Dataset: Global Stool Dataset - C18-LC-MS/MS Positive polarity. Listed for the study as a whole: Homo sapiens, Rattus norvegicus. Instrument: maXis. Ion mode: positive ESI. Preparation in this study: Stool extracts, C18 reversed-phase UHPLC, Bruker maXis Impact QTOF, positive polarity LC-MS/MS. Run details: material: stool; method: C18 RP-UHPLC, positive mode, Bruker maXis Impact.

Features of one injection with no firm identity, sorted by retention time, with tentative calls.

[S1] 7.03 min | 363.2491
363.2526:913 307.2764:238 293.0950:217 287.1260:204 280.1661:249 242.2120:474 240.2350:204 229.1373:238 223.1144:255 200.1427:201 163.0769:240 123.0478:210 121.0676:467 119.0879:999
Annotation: No confident formula. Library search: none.

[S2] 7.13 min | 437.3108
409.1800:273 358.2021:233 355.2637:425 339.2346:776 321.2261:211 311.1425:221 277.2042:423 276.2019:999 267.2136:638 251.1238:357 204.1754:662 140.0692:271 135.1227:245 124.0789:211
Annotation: No confident formula. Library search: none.

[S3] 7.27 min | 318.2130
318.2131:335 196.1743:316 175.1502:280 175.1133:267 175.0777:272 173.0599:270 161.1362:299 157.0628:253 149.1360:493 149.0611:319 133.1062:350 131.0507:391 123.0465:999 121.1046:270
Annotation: No confident formula. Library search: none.
